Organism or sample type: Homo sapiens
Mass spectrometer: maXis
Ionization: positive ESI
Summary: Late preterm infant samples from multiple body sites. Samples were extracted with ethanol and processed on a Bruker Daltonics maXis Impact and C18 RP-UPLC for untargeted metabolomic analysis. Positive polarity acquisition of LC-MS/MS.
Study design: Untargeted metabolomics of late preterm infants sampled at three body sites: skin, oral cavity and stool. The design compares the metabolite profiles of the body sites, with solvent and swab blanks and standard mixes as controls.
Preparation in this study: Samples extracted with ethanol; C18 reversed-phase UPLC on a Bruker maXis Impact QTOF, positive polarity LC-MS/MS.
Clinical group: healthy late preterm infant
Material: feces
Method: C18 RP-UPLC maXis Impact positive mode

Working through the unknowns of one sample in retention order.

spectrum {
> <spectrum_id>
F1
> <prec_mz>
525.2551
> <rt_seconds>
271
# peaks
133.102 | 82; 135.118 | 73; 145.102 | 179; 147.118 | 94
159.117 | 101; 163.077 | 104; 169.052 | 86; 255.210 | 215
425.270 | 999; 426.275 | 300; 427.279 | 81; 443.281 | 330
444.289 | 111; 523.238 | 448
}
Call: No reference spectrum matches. Formula: undetermined. Small ions: 135.118 C10H15+.

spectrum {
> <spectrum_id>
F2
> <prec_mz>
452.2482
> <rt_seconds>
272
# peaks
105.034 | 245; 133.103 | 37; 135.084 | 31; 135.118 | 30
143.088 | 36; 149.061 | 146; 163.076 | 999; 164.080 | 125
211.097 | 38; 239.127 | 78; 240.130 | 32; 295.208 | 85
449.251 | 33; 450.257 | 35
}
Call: Tentative composition C24H38NO5S+. This scan alone may not settle the call. (p = 0.71).
Fragment ions: 105.034 C7H5O+ | 149.061 C9H9O2+ | 163.076 C10H11O2+ | 239.127 C13H19O4+

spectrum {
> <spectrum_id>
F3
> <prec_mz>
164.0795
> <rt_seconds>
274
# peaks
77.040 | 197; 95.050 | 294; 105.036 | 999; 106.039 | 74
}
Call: C10H11O2+; most likely C10H10O2 as [M+H]+. No structure assigned. The selected precursor is its M+1 isotope peak. (p = 0.91)

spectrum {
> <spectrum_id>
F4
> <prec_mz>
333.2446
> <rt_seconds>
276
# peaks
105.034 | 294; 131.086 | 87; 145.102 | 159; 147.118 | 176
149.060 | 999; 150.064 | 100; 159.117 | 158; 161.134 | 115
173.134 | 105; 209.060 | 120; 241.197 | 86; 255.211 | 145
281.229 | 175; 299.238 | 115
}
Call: Tentative composition C21H33O3+. (p = 0.71).
Fragment ions: 105.034 C7H5O+ | 131.086 C10H11+ | 145.102 C11H13+ | 147.118 C11H15+ | 149.060 C9H9O2+ | 159.117 C12H15+ | 161.134 C12H17+ | 173.134 C13H17+ | 241.197 C18H25+ loss of C3H8O3 | 255.211 C19H27+ loss of C2H6O3
Ranked candidates for C21H32O3 [M+H]+: 6% 17alpha-hydroxypregnenolone, CC(=O)C1(O)CCC2C3CC=C4CC(O)CCC4(C)C3CCC21C | 4% Alfaxalone, CC(=O)C1CCC2C3CCC4CC(O)CCC4(C)C3C(=O)CC12C | 90% other

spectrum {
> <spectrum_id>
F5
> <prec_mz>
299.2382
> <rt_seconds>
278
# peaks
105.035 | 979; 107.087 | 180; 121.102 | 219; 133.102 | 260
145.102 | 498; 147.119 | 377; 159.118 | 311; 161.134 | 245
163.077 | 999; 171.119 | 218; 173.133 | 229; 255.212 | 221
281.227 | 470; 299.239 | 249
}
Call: Ion formula C21H31O+; adduct and structure open. Class: Steroids and steroid derivatives. (p = 1.00).
Fragment ions: 105.035 C7H5O+ | 107.087 C8H11+ | 121.102 C9H13+ | 133.102 C10H13+ | 145.102 C11H13+ | 147.119 C11H15+ | 159.118 C12H15+ | 161.134 C12H17+ | 171.119 C13H15+ | 173.133 C13H17+ | 255.212 C19H27+ loss of C2H4O | 281.227 C21H29+ loss of H2O | 299.239 C21H31O+ precursor
Ranked candidates: 39% 5beta-pregnan-3,20-dione, CC(=O)C1CCC2C3CCC4CC(=O)CCC4(C)C3CCC12C as [M+H-H2O]+ | 5% CC(=O)C1(O)CCC2C3CCC4CC(O)CCC4(C)C3CCC21C as [M+H-2H2O]+ | 4% CC(=O)C1(O)CCC2C3CCC4CC=CCC4(C)C3CCC21C as [M+H-H2O]+ (in silico) | 52% other

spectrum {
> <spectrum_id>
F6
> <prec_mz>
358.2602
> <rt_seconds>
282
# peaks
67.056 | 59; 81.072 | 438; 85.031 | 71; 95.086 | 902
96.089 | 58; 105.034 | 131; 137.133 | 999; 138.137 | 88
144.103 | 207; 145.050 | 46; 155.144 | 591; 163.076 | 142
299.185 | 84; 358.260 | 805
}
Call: C19H36NO5+; most likely C19H35NO5 as [M+H]+. No structure assigned. (p = 0.79).
Fragment ions: 67.056 C5H7+ | 81.072 C6H9+ | 85.031 C4H5O2+ | 95.086 C7H11+ | 105.034 C7H5O+ | 137.133 C10H17+ | 144.103 C7H14NO2+ | 145.050 C6H9O4+ | 155.144 C10H19O+ | 163.076 C10H11O2+ | 299.185 C16H27O5+ loss of C3H9N | 358.260 C19H36NO5+ precursor

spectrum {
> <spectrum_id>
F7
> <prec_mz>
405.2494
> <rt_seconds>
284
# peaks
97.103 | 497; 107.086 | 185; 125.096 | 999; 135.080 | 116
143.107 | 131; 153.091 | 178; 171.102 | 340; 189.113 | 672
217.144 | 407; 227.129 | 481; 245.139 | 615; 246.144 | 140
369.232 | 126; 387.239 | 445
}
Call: Tentative composition C20H37O8+.
Fragment ions: 97.103 C7H13+ | 107.086 C8H11+ | 125.096 C8H13O+ | 135.080 C9H11O+ | 143.107 C8H15O2+ | 153.091 C9H13O2+ | 171.102 C9H15O3+ | 189.113 C9H17O4+ | 217.144 C11H21O4+ | 227.129 C12H19O4+ | 245.139 C12H21O5+ | 369.232 C20H33O6+ loss of 2 H2O | 387.239 C20H35O7+ loss of H2O

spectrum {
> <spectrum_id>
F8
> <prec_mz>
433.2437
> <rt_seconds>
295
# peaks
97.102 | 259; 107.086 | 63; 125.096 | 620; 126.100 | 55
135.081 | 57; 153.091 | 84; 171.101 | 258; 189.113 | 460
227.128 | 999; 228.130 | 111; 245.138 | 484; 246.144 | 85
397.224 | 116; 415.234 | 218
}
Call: Reads as magnesium adduct ion (MgC18H39N3O5S+). (p = 0.54)

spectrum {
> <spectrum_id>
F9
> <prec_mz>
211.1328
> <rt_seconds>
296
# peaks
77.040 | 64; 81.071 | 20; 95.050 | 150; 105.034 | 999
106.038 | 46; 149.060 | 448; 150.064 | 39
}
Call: C12H19O3+; most likely C12H18O3 as [M+H]+. No structure assigned. (p = 0.85).
Fragment ions: 77.040 C6H5+ | 95.050 C6H7O+ | 105.034 C7H5O+ | 149.060 C9H9O2+ loss of C3H10O

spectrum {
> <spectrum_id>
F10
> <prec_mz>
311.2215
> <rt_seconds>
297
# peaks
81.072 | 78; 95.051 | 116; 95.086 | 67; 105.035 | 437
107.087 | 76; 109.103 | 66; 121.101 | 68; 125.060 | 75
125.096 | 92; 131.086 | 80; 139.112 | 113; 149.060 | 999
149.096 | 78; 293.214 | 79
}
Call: Tentative composition C18H31O4+. (p = 0.82).
Fragment ions: 81.072 C6H9+ | 95.051 C6H7O+ | 95.086 C7H11+ | 105.035 C7H5O+ | 107.087 C8H11+ | 109.103 C8H13+ | 121.101 C9H13+ | 125.060 C7H9O2+ | 125.096 C8H13O+ | 131.086 C10H11+ | 139.112 C9H15O+ | 149.060 C9H9O2+ | 149.096 C10H13O+ | 293.214 C18H29O3+ loss of H2O

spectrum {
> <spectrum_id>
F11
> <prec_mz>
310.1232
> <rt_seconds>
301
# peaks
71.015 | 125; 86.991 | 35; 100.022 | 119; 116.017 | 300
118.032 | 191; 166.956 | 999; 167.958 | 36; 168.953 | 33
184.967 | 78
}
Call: Tentative composition C12H25NO4PS+. (p = 0.67).
Fragment ions: 100.022 C4H6NS+ | 116.017 C4H6NOS+ | 118.032 C4H8NOS+ | 166.956 C3H4O4PS+
Ranked candidates for C12H24NO4PS [M+H]+: 13% CCCCOP(=O)(OCCCC)SC=CC(=O)NC (in silico) | 87% other

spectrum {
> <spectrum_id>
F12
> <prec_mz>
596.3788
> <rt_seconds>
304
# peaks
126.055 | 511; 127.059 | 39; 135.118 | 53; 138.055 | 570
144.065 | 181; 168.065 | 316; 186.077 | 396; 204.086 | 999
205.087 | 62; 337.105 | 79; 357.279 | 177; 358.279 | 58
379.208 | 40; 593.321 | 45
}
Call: Tentatively CC(=O)NC1C(OC2CC3C4CCC(C(C)CCC(=O)O)C4(C)CCC3C3(C)CCC(O)CC23)OC(CO)C(O)C1O or a related isomer (C32H53NO9, [M+H]+). Class: Steroids and steroid derivatives. (p = 0.52).
Fragment ions: 126.055 C6H8NO2+ | 135.118 C10H15+ | 138.055 C7H8NO2+ | 144.065 C6H10NO3+ | 168.065 C8H10NO3+ | 186.077 C8H12NO4+ | 204.086 C8H14NO5+ | 357.279 C24H37O2+ | 358.279 C23H36NO2+
Ranked candidates for C32H53NO9 [M+H]+: 11% CC(=O)NC1C(OC2CC3C4CCC(C(C)CCC(=O)O)C4(C)CCC3C3(C)CCC(O)CC23)OC(CO)C(O)C1O | 8% CC(=O)NC1C(OC2CCC3(C)C(C2)CC(O)C2C3CCC3(C)C(C(C)CCC(=O)O)CCC23)OC(CO)C(O)C1O | 5% CC(=O)NC1C(OC2CC3CC(O)CCC3(C)C3CCC4(C)C(C(C)CCC(=O)O)CCC4C23)OC(CO)C(O)C1O | 5% CC(=O)NC1C(OC2CCC3(C)C(CCC4C3CC(O)C3(C)C(C(C)CCC(=O)O)CCC43)C2)OC(CO)C(O)C1O | 4% CC(=O)NC1C(OC2CCC3(C)C(C2)C(O)CC2C4CCC(C(C)CCC(=O)O)C4(C)CCC23)OC(CO)C(O)C1O | 67% other

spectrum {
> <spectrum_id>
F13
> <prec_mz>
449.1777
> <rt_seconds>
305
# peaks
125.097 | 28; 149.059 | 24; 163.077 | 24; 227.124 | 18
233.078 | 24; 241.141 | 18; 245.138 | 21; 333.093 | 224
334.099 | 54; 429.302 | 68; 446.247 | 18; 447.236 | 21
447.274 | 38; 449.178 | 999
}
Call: Tentative composition C21H30NaO9+. This scan alone may not settle the call. (p = 0.86).
Fragment ions: 125.097 C8H13O+ | 163.077 C10H11O2+ | 227.124 C10H20NaO4+ | 233.078 C11H14NaO4+ | 241.141 C11H22NaO4+ | 333.093 C15H18NaO7+ | 449.178 C21H30NaO9+ precursor

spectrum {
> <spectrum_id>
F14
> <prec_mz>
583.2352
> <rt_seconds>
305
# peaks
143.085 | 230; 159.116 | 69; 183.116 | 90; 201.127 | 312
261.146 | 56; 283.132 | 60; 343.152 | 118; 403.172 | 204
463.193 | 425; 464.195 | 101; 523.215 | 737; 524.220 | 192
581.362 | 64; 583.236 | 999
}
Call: Tentative composition C26H40NaO13+. (p = 0.58).
Fragment ions: 261.146 C14H22NaO3+ | 343.152 C18H24NaO5+ | 403.172 C20H28NaO7+ | 523.215 C24H36NaO11+ loss of C2H4O2 | 583.236 C26H40NaO13+ precursor

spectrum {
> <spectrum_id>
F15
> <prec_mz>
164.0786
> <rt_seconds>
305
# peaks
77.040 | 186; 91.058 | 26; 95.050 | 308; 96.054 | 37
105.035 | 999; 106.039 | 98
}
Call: Ion formula C10H11O2+; adduct and structure open. The selected precursor is its M+1 isotope peak. (p = 0.97)

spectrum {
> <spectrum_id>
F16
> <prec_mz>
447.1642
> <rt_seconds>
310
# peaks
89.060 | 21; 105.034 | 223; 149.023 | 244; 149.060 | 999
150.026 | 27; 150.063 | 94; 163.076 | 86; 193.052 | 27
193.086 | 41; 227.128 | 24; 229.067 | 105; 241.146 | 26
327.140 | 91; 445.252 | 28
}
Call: Tentative composition C23H27O9+. Class: Benzene and substituted derivatives. (p = 0.90).
Fragment ions: 105.034 C7H5O+ | 149.023 C8H5O3+ | 149.060 C9H9O2+ | 163.076 C10H11O2+ | 193.086 C11H13O3+ | 229.067 C17H9O+
Ranked candidates for C23H26O9 [M+H]+: 13% O=C(OCCOCCOCCOCCOC(=O)c1ccccc1C(=O)O)c1ccccc1 (in silico) | 6% O=C(OCCOCCOC(=O)c1ccccc1C(=O)OCCOCCO)c1ccccc1 (in silico) | 81% other

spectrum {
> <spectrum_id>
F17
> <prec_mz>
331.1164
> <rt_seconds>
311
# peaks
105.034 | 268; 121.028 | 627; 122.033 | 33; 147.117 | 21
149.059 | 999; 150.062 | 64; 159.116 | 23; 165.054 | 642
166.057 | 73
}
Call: C18H19O6+; most likely C18H18O6 as [M+H]+. No structure assigned. Class: Benzene and substituted derivatives. (p = 0.77).
Fragment ions: 105.034 C7H5O+ | 121.028 C7H5O2+ | 149.059 C9H9O2+ | 165.054 C9H9O3+
Ranked candidates for C18H18O6 [M+H]+: 16% O=C(OCCOCCOC(=O)c1ccc(O)cc1)c1ccccc1 (in silico) | 3% O=C(OCCOCCOC(=O)c1ccccc1O)c1ccccc1 (in silico) | 81% other

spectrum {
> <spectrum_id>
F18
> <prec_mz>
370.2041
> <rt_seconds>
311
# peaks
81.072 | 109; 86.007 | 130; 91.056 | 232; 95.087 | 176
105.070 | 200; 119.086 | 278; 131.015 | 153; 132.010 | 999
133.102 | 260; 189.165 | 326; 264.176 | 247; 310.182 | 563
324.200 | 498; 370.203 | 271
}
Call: C19H32NO4S+; most likely C19H31NO4S as [M+H]+. No structure assigned. Class: Carboxylic acids and derivatives. (p = 0.85).
Fragment ions: 86.007 C3H4NS+ | 91.056 C7H7+ | 95.087 C7H11+ | 105.070 C8H9+ | 119.086 C9H11+ | 133.102 C10H13+ | 189.165 C14H21+ | 264.176 C19H22N+ | 310.182 C17H28NO2S+ loss of C2H4O2 | 324.200 C18H30NO2S+ loss of CH2O2 | 370.203 C19H32NO4S+ precursor

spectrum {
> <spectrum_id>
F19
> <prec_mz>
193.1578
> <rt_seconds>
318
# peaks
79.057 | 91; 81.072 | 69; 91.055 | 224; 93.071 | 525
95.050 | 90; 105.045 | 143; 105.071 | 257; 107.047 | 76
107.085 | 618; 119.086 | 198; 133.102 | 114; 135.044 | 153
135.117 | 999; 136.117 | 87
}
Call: Tentative composition C13H21O+. This scan alone may not settle the call. (p = 0.83).
Fragment ions: 81.072 C6H9+ | 91.055 C7H7+ | 93.071 C7H9+ | 95.050 C6H7O+ loss of C7H14 | 105.071 C8H9+ loss of C5H12O | 107.085 C8H11+ loss of C5H10O | 119.086 C9H11+ loss of C4H10O | 133.102 C10H13+ loss of C3H8O | 135.117 C10H15+ loss of C3H6O

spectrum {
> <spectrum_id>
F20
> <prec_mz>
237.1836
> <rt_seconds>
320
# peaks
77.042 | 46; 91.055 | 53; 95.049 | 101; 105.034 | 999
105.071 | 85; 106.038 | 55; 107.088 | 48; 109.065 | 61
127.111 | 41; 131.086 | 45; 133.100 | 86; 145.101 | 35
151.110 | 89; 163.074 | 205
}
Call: C15H25O2+; most likely C15H24O2 as [M+H]+. No structure assigned. This scan alone may not settle the call. (p = 0.85).
Fragment ions: 91.055 C7H7+ | 95.049 C6H7O+ | 105.034 C7H5O+ | 105.071 C8H9+ | 107.088 C8H11+ | 109.065 C7H9O+ | 127.111 C8H15O+

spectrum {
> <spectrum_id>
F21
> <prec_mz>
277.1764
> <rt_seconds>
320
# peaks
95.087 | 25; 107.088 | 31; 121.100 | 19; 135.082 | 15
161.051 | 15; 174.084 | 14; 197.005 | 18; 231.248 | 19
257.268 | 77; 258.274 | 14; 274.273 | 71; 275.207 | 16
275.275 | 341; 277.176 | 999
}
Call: Ion formula C15H26NaO3+; adduct and structure open.

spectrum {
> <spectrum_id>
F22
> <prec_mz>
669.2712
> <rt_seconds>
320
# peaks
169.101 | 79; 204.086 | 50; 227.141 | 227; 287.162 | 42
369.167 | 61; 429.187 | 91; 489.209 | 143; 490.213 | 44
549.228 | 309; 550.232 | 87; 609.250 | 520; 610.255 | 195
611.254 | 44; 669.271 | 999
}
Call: Tentative composition C30H46NaO15+. This scan alone may not settle the call. (p = 0.70).
Fragment ions: 227.141 C14H20NaO+ | 369.167 C20H26NaO5+ | 429.187 C22H30NaO7+ | 489.209 C24H34NaO9+ | 549.228 C26H38NaO11+ | 609.250 C28H42NaO13+ loss of C2H4O2 | 669.271 C30H46NaO15+ precursor

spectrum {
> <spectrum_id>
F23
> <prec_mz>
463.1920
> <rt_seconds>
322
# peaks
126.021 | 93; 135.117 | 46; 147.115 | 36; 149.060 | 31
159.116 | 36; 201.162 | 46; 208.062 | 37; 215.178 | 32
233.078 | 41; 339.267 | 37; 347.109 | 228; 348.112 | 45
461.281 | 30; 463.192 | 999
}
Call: Tentative composition C22H32NaO9+. This scan alone may not settle the call. (p = 0.76).
Fragment ions: 233.078 C11H14NaO4+ | 347.109 C16H20NaO7+ | 463.192 C22H32NaO9+ precursor

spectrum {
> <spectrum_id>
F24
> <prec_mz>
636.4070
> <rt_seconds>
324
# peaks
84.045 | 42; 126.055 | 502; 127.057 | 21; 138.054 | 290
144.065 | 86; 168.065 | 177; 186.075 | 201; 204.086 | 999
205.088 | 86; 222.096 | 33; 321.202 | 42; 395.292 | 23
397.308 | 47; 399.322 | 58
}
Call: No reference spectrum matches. Candidate ion formulas, none certain: C35H59NO7P+ (95% of fragment height).

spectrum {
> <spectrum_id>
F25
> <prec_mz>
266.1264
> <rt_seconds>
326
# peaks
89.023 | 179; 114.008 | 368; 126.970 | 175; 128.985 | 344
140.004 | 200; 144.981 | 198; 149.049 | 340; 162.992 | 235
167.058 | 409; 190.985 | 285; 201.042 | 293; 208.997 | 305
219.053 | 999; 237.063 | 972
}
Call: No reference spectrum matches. Formula: undetermined. Small ions: 89.023 C3H5O3+.

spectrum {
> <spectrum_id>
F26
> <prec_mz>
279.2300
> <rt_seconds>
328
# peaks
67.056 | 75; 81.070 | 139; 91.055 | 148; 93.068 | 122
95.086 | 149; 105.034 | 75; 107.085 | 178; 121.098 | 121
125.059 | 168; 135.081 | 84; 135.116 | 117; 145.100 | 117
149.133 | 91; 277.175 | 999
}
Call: Tentative composition C18H31O2+. This scan alone may not settle the call. Some main peaks are unassigned, so the spectrum may be mixed.

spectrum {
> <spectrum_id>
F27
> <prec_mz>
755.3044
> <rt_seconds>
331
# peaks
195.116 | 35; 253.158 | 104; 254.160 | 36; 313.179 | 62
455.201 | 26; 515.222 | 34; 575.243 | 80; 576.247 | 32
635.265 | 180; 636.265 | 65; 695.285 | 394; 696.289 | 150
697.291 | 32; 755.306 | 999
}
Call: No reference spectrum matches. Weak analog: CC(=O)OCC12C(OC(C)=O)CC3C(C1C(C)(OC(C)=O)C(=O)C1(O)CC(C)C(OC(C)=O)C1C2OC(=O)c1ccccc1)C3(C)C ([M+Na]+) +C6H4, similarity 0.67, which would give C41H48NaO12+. Formula: undetermined. Neutral losses: C2H4O2 to 695.285, C6H12O6 to 575.243.

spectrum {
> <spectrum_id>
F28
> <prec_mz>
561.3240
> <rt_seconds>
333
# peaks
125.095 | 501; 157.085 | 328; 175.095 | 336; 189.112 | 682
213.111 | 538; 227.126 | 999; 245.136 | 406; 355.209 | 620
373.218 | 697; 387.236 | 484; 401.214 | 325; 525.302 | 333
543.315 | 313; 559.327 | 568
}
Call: Ion formula C28H49O11+; adduct and structure open. This scan alone may not settle the call.

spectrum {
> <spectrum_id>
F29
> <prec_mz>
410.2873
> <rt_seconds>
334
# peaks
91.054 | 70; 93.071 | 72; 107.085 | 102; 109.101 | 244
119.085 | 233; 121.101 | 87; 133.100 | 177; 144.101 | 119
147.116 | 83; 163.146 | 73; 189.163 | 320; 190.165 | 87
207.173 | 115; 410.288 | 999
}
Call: C23H40NO5+; most likely C23H39NO5 as [M+H]+. No structure assigned. (p = 0.82).
Fragment ions: 91.054 C7H7+ | 93.071 C7H9+ | 107.085 C8H11+ | 109.101 C8H13+ | 119.085 C9H11+ | 121.101 C9H13+ | 144.101 C7H14NO2+ | 147.116 C11H15+ | 189.163 C14H21+ | 410.288 C23H40NO5+ precursor
